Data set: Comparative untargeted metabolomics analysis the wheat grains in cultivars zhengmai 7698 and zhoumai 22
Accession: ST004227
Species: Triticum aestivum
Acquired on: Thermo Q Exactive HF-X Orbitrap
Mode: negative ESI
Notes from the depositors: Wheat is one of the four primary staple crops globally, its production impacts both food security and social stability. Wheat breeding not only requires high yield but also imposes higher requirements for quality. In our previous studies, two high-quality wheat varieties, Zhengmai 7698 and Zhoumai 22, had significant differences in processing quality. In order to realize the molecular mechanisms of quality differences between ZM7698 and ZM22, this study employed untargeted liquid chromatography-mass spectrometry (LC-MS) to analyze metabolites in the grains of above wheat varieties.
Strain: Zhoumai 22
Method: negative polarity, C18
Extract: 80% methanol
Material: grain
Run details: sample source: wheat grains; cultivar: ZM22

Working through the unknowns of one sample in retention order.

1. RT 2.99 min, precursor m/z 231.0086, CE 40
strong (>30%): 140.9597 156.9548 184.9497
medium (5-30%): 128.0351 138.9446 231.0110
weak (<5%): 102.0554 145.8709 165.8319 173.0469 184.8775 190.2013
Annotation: Reads as inorganic or metal-containing ion. Estimated probability 0.80. The spectrum may be mixed.

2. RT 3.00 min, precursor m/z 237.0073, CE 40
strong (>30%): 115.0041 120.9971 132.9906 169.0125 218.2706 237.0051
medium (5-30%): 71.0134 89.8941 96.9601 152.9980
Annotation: Composition C7H9O7S-; not identified further. A better scan would help confirm this. The spectrum may be mixed.

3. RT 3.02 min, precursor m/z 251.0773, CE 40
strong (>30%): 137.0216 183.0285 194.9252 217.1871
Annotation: Tentative composition C9H15O8-. The spectrum may be mixed.

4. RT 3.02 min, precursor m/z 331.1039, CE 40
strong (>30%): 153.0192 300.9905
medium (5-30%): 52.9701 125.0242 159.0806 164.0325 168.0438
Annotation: Tentative composition C14H19O9-. The spectrum may be mixed.

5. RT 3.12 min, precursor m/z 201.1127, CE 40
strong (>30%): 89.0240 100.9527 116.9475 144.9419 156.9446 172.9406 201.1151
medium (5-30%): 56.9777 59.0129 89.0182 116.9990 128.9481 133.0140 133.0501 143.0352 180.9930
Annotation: Unknown. The spectrum may be mixed.

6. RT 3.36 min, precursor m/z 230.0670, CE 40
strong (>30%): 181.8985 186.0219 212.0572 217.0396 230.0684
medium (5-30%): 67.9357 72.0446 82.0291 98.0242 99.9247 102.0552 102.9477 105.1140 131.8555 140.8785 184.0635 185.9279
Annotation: No annotation. The spectrum may be mixed.

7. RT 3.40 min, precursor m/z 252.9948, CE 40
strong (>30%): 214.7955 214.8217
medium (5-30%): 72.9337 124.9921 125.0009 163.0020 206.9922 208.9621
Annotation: Reads as inorganic or metal-containing ion. Estimated probability 0.65. The spectrum may be mixed.

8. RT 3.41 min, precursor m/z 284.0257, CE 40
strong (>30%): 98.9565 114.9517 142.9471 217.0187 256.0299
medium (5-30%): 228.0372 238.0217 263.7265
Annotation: Neutral losses: CO to 256.0299. Tentative formulas, best first: C11H11ClN3O2S- (score 0.11, explains 53%).

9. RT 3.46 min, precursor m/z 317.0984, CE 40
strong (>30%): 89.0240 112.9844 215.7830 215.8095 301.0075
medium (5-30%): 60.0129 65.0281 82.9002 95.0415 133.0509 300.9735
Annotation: No annotation. The spectrum may be mixed.

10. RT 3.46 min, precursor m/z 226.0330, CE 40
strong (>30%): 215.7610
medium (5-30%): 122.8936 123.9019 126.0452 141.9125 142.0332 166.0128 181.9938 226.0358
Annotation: Reads as inorganic or metal-containing ion. Estimated probability 0.65. The spectrum may be mixed.

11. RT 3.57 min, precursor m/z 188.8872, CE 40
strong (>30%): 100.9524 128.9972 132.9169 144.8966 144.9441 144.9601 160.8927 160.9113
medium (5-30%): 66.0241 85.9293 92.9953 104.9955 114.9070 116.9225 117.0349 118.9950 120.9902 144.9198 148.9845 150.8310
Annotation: Reads as inorganic or metal-containing ion. Estimated probability 0.80. The spectrum may be mixed.

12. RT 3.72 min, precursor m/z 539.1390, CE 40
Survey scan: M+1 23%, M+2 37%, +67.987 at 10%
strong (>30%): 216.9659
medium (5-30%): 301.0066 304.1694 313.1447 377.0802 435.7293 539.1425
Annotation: Tentative composition C18H32ClO16-. This ion alone may not settle the call. Much of the strong signal is not assigned to this ion.

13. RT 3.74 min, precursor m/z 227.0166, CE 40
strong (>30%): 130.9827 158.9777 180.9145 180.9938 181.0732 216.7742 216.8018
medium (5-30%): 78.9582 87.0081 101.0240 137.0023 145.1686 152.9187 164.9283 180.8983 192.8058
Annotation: No confident match or formula. The spectrum may be mixed.

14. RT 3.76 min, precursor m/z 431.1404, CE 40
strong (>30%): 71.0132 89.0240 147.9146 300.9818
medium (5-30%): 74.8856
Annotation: Tentative composition C15H27O14-. Much of the strong signal is not assigned to this ion.

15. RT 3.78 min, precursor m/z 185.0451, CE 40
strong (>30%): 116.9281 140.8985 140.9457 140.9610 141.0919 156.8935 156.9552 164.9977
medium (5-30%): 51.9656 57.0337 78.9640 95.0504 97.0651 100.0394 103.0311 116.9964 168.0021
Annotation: Unknown. The spectrum may be mixed.
